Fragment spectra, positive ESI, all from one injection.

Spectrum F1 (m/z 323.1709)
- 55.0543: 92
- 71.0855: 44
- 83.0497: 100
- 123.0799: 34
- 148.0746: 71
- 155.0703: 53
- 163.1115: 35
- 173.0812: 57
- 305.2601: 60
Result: Best ion formula, uncertain: C14H27O8+.
Fragment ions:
173.0812 C8H13O4+
163.1115 C11H15O+
155.0703 C8H11O3+
123.0799 C8H11O+
83.0497 C5H7O+
71.0855 C5H11+
55.0543 C4H7+

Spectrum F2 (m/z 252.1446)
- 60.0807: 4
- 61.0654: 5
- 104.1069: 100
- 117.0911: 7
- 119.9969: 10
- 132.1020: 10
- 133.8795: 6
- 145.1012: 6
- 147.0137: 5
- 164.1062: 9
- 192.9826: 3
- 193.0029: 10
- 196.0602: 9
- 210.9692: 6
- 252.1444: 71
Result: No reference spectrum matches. Candidate ion formulas, none certain: C10H22NO6+ (score 0.68, explains 52%). Under C10H22NO6+: main product ions: 117.0911 C6H13O2+, 61.0654 C3H9O+.

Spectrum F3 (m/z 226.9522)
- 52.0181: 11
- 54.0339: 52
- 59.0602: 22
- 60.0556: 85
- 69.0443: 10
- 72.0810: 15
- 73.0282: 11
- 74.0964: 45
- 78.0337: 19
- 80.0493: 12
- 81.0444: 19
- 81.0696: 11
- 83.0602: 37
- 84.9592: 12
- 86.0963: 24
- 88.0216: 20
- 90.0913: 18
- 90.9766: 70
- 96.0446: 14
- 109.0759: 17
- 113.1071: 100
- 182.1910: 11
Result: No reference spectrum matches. No confident formula.

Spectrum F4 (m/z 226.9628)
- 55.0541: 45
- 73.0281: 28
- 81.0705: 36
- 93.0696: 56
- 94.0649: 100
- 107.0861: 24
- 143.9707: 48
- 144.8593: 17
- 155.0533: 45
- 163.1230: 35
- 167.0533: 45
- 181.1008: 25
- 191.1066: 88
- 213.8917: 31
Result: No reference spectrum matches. No confident formula.

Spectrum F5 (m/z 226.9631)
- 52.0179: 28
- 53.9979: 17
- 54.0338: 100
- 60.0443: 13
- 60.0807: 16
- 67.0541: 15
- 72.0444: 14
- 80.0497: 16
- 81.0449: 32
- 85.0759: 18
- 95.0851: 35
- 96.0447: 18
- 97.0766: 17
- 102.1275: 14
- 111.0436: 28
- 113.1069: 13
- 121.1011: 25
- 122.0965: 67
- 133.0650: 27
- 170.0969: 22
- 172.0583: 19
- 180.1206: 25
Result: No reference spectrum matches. No confident formula.

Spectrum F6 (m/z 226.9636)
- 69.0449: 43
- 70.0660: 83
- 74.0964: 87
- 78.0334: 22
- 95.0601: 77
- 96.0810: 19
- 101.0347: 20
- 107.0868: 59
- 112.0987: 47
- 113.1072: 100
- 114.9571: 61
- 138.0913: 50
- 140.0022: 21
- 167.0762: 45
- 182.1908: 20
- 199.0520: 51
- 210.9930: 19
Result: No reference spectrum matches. No confident formula.

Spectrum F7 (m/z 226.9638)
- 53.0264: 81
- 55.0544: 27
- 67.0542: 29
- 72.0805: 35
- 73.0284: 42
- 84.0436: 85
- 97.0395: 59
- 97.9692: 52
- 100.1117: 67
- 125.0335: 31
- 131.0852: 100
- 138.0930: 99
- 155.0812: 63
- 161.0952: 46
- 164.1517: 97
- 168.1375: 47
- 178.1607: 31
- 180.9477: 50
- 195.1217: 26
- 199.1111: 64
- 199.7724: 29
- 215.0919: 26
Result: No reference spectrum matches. No confident formula.

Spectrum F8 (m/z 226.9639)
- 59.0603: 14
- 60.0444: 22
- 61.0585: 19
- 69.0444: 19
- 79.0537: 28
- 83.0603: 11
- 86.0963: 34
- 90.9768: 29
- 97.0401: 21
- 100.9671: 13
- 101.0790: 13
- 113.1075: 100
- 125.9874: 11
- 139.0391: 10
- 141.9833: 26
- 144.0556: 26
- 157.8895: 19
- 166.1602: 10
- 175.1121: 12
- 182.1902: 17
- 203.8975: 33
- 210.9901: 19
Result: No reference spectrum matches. No confident formula.
